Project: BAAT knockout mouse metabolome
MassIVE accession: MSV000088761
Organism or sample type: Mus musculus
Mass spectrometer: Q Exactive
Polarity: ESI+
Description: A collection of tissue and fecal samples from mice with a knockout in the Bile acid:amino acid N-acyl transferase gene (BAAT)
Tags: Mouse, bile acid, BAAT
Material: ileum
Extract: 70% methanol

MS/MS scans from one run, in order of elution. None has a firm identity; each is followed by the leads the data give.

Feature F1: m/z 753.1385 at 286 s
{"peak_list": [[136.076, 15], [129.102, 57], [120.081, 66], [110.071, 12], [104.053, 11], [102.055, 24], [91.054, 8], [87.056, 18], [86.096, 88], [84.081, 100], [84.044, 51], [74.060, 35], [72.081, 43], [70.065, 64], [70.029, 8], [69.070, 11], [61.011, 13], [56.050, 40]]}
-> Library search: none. No confident formula. By mass alone: 136.076 C8H10NO+, 129.102 C6H13N2O+, 120.081 C8H10N+, 110.071 C5H8N3+, 102.055 C4H8NO2+, 91.054 C7H7+, 87.056 C3H7N2O+, 86.096 C5H12N+, 84.081 C5H10N+, 84.044 C4H6NO+, 74.060 C3H8NO+, 72.081 C4H10N+, 70.065 C4H8N+, 70.029 C3H4NO+, 69.070 C5H9+, 56.050 C3H6N+.

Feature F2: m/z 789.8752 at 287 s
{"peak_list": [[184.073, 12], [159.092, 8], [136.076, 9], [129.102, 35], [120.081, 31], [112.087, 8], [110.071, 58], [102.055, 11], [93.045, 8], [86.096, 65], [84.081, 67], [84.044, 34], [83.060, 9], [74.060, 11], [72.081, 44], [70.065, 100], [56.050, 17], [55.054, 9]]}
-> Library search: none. No confident formula. By mass alone: 159.092 C10H11N2+, 136.076 C8H10NO+, 129.102 C6H13N2O+, 120.081 C8H10N+, 112.087 C5H10N3+, 110.071 C5H8N3+, 102.055 C4H8NO2+, 93.045 C5H5N2+, 86.096 C5H12N+, 84.081 C5H10N+, 84.044 C4H6NO+, 83.060 C4H7N2+, 74.060 C3H8NO+, 72.081 C4H10N+, 70.065 C4H8N+, 56.050 C3H6N+, 55.054 C4H7+.

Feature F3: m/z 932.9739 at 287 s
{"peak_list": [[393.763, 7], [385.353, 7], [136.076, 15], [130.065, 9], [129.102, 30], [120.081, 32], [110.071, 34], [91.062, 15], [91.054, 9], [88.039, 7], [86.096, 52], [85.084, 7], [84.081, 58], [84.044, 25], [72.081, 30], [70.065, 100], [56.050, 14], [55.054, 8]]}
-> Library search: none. No confident formula. By mass alone: 136.076 C8H10NO+, 130.065 C9H8N+, 129.102 C6H13N2O+, 120.081 C8H10N+, 110.071 C5H8N3+, 91.054 C7H7+, 88.039 C3H6NO2+, 86.096 C5H12N+, 84.081 C5H10N+, 84.044 C4H6NO+, 72.081 C4H10N+, 70.065 C4H8N+, 56.050 C3H6N+, 55.054 C4H7+.

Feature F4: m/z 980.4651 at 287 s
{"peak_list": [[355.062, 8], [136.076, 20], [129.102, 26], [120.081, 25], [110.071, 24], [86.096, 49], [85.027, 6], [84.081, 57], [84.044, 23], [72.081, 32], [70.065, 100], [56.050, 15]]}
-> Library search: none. No confident formula. By mass alone: 136.076 C8H10NO+, 129.102 C6H13N2O+, 120.081 C8H10N+, 110.071 C5H8N3+, 86.096 C5H12N+, 84.081 C5H10N+, 84.044 C4H6NO+, 72.081 C4H10N+, 70.065 C4H8N+, 56.050 C3H6N+.

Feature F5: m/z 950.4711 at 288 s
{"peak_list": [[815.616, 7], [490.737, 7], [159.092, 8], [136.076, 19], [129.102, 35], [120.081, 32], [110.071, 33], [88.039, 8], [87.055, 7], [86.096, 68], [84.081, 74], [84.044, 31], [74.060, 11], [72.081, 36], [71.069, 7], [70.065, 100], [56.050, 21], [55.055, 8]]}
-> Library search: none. No confident formula. By mass alone: 159.092 C10H11N2+, 136.076 C8H10NO+, 129.102 C6H13N2O+, 120.081 C8H10N+, 110.071 C5H8N3+, 88.039 C3H6NO2+, 87.055 C3H7N2O+, 86.096 C5H12N+, 84.081 C5H10N+, 84.044 C4H6NO+, 74.060 C3H8NO+, 72.081 C4H10N+, 70.065 C4H8N+, 56.050 C3H6N+, 55.055 C4H7+.

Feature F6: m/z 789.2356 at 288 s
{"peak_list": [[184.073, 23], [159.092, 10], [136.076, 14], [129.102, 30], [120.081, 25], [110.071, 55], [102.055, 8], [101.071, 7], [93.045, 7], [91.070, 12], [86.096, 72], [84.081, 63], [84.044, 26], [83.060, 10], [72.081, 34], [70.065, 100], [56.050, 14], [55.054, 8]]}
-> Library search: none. No confident formula. By mass alone: 159.092 C10H11N2+, 136.076 C8H10NO+, 129.102 C6H13N2O+, 120.081 C8H10N+, 110.071 C5H8N3+, 102.055 C4H8NO2+, 101.071 C4H9N2O+, 93.045 C5H5N2+, 86.096 C5H12N+, 84.081 C5H10N+, 84.044 C4H6NO+, 83.060 C4H7N2+, 72.081 C4H10N+, 70.065 C4H8N+, 56.050 C3H6N+, 55.054 C4H7+.

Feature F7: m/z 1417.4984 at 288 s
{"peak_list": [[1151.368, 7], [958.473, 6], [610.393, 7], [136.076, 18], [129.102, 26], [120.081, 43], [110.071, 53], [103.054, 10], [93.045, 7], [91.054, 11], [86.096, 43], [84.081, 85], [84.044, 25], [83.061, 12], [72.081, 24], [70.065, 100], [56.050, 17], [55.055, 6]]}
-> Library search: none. No confident formula. By mass alone: 136.076 C8H10NO+, 129.102 C6H13N2O+, 120.081 C8H10N+, 110.071 C5H8N3+, 103.054 C8H7+, 93.045 C5H5N2+, 91.054 C7H7+, 86.096 C5H12N+, 84.081 C5H10N+, 84.044 C4H6NO+, 83.061 C4H7N2+, 72.081 C4H10N+, 70.065 C4H8N+, 56.050 C3H6N+, 55.055 C4H7+.

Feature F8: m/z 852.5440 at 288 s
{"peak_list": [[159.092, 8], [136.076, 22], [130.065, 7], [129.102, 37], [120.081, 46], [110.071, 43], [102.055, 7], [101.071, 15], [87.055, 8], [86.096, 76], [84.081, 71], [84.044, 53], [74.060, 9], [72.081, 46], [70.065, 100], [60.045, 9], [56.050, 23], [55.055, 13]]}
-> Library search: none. No confident formula. By mass alone: 159.092 C10H11N2+, 136.076 C8H10NO+, 130.065 C9H8N+, 129.102 C6H13N2O+, 120.081 C8H10N+, 110.071 C5H8N3+, 102.055 C4H8NO2+, 101.071 C4H9N2O+, 87.055 C3H7N2O+, 86.096 C5H12N+, 84.081 C5H10N+, 84.044 C4H6NO+, 74.060 C3H8NO+, 72.081 C4H10N+, 70.065 C4H8N+, 60.045 C2H6NO+, 56.050 C3H6N+, 55.055 C4H7+.

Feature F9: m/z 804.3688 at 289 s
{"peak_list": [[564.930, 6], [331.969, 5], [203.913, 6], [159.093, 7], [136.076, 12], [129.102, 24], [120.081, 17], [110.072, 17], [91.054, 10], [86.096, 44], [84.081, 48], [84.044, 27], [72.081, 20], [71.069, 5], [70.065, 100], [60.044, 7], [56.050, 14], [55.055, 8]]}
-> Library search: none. No confident formula. By mass alone: 136.076 C8H10NO+, 129.102 C6H13N2O+, 120.081 C8H10N+, 110.072 C5H8N3+, 91.054 C7H7+, 86.096 C5H12N+, 84.081 C5H10N+, 84.044 C4H6NO+, 72.081 C4H10N+, 70.065 C4H8N+, 60.044 C2H6NO+, 56.050 C3H6N+, 55.055 C4H7+.

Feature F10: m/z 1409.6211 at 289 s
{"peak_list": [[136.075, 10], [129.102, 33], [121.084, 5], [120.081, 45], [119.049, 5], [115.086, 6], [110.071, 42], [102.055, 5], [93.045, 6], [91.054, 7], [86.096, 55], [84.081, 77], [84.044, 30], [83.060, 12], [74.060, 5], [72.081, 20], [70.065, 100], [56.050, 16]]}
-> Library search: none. No confident formula. By mass alone: 136.075 C8H10NO+, 129.102 C6H13N2O+, 120.081 C8H10N+, 115.086 C5H11N2O+, 110.071 C5H8N3+, 102.055 C4H8NO2+, 93.045 C5H5N2+, 91.054 C7H7+, 86.096 C5H12N+, 84.081 C5H10N+, 84.044 C4H6NO+, 83.060 C4H7N2+, 74.060 C3H8NO+, 72.081 C4H10N+, 70.065 C4H8N+, 56.050 C3H6N+.

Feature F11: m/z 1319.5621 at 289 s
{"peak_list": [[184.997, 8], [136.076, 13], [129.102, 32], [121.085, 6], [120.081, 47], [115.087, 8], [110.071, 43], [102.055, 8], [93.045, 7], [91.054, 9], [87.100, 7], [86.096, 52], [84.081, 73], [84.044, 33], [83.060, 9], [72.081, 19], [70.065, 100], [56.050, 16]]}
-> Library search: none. No confident formula. By mass alone: 136.076 C8H10NO+, 129.102 C6H13N2O+, 120.081 C8H10N+, 115.087 C5H11N2O+, 110.071 C5H8N3+, 102.055 C4H8NO2+, 93.045 C5H5N2+, 91.054 C7H7+, 86.096 C5H12N+, 84.081 C5H10N+, 84.044 C4H6NO+, 83.060 C4H7N2+, 72.081 C4H10N+, 70.065 C4H8N+, 56.050 C3H6N+.

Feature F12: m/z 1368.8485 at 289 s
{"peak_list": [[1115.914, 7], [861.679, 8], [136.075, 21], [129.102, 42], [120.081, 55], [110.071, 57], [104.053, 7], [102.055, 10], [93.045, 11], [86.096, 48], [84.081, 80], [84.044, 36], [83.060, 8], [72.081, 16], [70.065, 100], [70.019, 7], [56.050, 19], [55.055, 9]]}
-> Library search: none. No confident formula. By mass alone: 136.075 C8H10NO+, 129.102 C6H13N2O+, 120.081 C8H10N+, 110.071 C5H8N3+, 102.055 C4H8NO2+, 93.045 C5H5N2+, 86.096 C5H12N+, 84.081 C5H10N+, 84.044 C4H6NO+, 83.060 C4H7N2+, 72.081 C4H10N+, 70.065 C4H8N+, 56.050 C3H6N+, 55.055 C4H7+.

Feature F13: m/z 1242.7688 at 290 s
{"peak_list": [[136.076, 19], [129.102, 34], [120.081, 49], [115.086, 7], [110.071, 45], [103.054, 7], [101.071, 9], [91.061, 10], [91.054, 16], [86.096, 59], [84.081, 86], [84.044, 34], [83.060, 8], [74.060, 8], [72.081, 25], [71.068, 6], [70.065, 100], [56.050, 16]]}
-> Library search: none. No confident formula. By mass alone: 136.076 C8H10NO+, 129.102 C6H13N2O+, 120.081 C8H10N+, 115.086 C5H11N2O+, 110.071 C5H8N3+, 103.054 C8H7+, 101.071 C4H9N2O+, 91.054 C7H7+, 86.096 C5H12N+, 84.081 C5H10N+, 84.044 C4H6NO+, 83.060 C4H7N2+, 74.060 C3H8NO+, 72.081 C4H10N+, 70.065 C4H8N+, 56.050 C3H6N+.

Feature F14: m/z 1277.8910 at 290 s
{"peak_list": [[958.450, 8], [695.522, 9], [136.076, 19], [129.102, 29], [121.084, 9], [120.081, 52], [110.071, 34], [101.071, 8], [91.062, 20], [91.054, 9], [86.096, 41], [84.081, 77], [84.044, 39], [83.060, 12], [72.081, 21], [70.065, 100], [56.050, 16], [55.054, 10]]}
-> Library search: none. No confident formula. By mass alone: 136.076 C8H10NO+, 129.102 C6H13N2O+, 120.081 C8H10N+, 110.071 C5H8N3+, 101.071 C4H9N2O+, 91.054 C7H7+, 86.096 C5H12N+, 84.081 C5H10N+, 84.044 C4H6NO+, 83.060 C4H7N2+, 72.081 C4H10N+, 70.065 C4H8N+, 56.050 C3H6N+, 55.054 C4H7+.

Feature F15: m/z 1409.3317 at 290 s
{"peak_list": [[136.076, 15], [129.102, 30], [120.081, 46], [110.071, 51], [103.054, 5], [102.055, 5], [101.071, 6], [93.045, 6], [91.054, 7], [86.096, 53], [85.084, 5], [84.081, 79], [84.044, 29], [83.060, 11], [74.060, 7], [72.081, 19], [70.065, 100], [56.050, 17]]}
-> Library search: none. No confident formula. By mass alone: 136.076 C8H10NO+, 129.102 C6H13N2O+, 120.081 C8H10N+, 110.071 C5H8N3+, 101.071 C4H9N2O+, 93.045 C5H5N2+, 91.054 C7H7+, 86.096 C5H12N+, 84.081 C5H10N+, 84.044 C4H6NO+, 83.060 C4H7N2+, 74.060 C3H8NO+, 72.081 C4H10N+, 70.065 C4H8N+, 56.050 C3H6N+.

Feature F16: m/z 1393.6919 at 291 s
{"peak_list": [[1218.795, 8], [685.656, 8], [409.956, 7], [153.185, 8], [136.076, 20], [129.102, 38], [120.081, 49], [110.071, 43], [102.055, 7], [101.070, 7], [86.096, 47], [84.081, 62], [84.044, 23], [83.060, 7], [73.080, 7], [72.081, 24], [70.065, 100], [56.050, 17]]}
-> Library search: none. No confident formula. By mass alone: 136.076 C8H10NO+, 129.102 C6H13N2O+, 120.081 C8H10N+, 110.071 C5H8N3+, 102.055 C4H8NO2+, 101.070 C4H9N2O+, 86.096 C5H12N+, 84.081 C5H10N+, 84.044 C4H6NO+, 83.060 C4H7N2+, 72.081 C4H10N+, 70.065 C4H8N+, 56.050 C3H6N+.

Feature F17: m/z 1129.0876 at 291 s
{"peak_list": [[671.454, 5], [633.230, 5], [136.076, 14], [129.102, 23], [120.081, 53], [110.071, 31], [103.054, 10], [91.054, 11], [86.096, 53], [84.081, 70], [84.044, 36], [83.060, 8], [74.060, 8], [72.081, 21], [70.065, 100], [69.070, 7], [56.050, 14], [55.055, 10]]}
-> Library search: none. No confident formula. By mass alone: 136.076 C8H10NO+, 129.102 C6H13N2O+, 120.081 C8H10N+, 110.071 C5H8N3+, 103.054 C8H7+, 91.054 C7H7+, 86.096 C5H12N+, 84.081 C5H10N+, 84.044 C4H6NO+, 83.060 C4H7N2+, 74.060 C3H8NO+, 72.081 C4H10N+, 70.065 C4H8N+, 69.070 C5H9+, 56.050 C3H6N+, 55.055 C4H7+.

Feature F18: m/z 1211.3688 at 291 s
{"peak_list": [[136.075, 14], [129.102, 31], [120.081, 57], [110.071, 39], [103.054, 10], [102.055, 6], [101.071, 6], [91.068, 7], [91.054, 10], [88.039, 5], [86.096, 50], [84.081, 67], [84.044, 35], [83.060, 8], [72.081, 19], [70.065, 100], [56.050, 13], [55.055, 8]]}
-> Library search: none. No confident formula. By mass alone: 136.075 C8H10NO+, 129.102 C6H13N2O+, 120.081 C8H10N+, 110.071 C5H8N3+, 103.054 C8H7+, 102.055 C4H8NO2+, 101.071 C4H9N2O+, 91.054 C7H7+, 88.039 C3H6NO2+, 86.096 C5H12N+, 84.081 C5H10N+, 84.044 C4H6NO+, 83.060 C4H7N2+, 72.081 C4H10N+, 70.065 C4H8N+, 56.050 C3H6N+, 55.055 C4H7+.

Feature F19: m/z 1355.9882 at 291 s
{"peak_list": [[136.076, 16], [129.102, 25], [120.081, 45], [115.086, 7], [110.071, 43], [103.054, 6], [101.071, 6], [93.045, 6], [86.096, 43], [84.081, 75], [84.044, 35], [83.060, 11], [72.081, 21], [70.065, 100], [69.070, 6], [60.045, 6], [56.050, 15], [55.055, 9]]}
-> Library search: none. No confident formula. By mass alone: 136.076 C8H10NO+, 129.102 C6H13N2O+, 120.081 C8H10N+, 115.086 C5H11N2O+, 110.071 C5H8N3+, 103.054 C8H7+, 101.071 C4H9N2O+, 93.045 C5H5N2+, 86.096 C5H12N+, 84.081 C5H10N+, 84.044 C4H6NO+, 83.060 C4H7N2+, 72.081 C4H10N+, 70.065 C4H8N+, 69.070 C5H9+, 60.045 C2H6NO+, 56.050 C3H6N+, 55.055 C4H7+.

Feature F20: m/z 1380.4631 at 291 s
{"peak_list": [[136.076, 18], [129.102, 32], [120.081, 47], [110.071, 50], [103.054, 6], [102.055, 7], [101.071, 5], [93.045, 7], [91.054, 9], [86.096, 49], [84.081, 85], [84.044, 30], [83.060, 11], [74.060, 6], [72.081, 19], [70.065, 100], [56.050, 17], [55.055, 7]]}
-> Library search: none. No confident formula. By mass alone: 136.076 C8H10NO+, 129.102 C6H13N2O+, 120.081 C8H10N+, 110.071 C5H8N3+, 103.054 C8H7+, 102.055 C4H8NO2+, 101.071 C4H9N2O+, 93.045 C5H5N2+, 91.054 C7H7+, 86.096 C5H12N+, 84.081 C5H10N+, 84.044 C4H6NO+, 83.060 C4H7N2+, 74.060 C3H8NO+, 72.081 C4H10N+, 70.065 C4H8N+, 56.050 C3H6N+, 55.055 C4H7+.

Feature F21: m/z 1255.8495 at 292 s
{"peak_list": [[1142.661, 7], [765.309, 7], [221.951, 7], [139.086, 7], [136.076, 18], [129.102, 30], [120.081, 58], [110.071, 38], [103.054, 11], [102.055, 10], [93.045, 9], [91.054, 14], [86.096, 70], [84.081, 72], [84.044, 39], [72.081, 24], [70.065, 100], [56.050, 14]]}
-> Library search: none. No confident formula. By mass alone: 136.076 C8H10NO+, 129.102 C6H13N2O+, 120.081 C8H10N+, 110.071 C5H8N3+, 103.054 C8H7+, 102.055 C4H8NO2+, 93.045 C5H5N2+, 91.054 C7H7+, 86.096 C5H12N+, 84.081 C5H10N+, 84.044 C4H6NO+, 72.081 C4H10N+, 70.065 C4H8N+, 56.050 C3H6N+.

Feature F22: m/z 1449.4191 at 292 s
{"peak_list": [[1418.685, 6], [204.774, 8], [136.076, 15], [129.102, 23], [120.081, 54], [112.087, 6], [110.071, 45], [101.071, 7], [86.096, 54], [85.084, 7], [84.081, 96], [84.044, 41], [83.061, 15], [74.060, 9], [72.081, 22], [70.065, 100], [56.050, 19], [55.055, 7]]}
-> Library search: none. No confident formula. By mass alone: 136.076 C8H10NO+, 129.102 C6H13N2O+, 120.081 C8H10N+, 110.071 C5H8N3+, 101.071 C4H9N2O+, 86.096 C5H12N+, 84.081 C5H10N+, 84.044 C4H6NO+, 83.061 C4H7N2+, 74.060 C3H8NO+, 72.081 C4H10N+, 70.065 C4H8N+, 56.050 C3H6N+, 55.055 C4H7+.

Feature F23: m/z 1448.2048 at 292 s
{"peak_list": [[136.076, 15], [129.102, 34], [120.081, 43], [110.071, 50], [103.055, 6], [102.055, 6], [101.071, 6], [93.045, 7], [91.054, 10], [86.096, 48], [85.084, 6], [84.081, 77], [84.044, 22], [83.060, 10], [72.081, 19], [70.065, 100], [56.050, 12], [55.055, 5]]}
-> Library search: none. No confident formula. By mass alone: 136.076 C8H10NO+, 129.102 C6H13N2O+, 120.081 C8H10N+, 110.071 C5H8N3+, 103.055 C8H7+, 102.055 C4H8NO2+, 101.071 C4H9N2O+, 93.045 C5H5N2+, 91.054 C7H7+, 86.096 C5H12N+, 84.081 C5H10N+, 84.044 C4H6NO+, 83.060 C4H7N2+, 72.081 C4H10N+, 70.065 C4H8N+, 56.050 C3H6N+.

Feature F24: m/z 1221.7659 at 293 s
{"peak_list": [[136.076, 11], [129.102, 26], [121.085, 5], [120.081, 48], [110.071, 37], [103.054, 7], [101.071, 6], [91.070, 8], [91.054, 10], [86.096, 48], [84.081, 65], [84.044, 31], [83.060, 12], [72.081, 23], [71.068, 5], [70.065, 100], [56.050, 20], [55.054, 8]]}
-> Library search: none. No confident formula. By mass alone: 136.076 C8H10NO+, 129.102 C6H13N2O+, 120.081 C8H10N+, 110.071 C5H8N3+, 103.054 C8H7+, 101.071 C4H9N2O+, 91.054 C7H7+, 86.096 C5H12N+, 84.081 C5H10N+, 84.044 C4H6NO+, 83.060 C4H7N2+, 72.081 C4H10N+, 70.065 C4H8N+, 56.050 C3H6N+, 55.054 C4H7+.

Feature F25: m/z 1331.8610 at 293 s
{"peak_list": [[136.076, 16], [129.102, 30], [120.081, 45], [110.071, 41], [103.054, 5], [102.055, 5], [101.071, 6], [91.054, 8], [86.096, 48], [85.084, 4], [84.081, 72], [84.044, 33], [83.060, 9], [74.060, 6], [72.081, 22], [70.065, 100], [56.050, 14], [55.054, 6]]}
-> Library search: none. No confident formula. By mass alone: 136.076 C8H10NO+, 129.102 C6H13N2O+, 120.081 C8H10N+, 110.071 C5H8N3+, 103.054 C8H7+, 102.055 C4H8NO2+, 101.071 C4H9N2O+, 91.054 C7H7+, 86.096 C5H12N+, 84.081 C5H10N+, 84.044 C4H6NO+, 83.060 C4H7N2+, 74.060 C3H8NO+, 72.081 C4H10N+, 70.065 C4H8N+, 56.050 C3H6N+, 55.054 C4H7+.
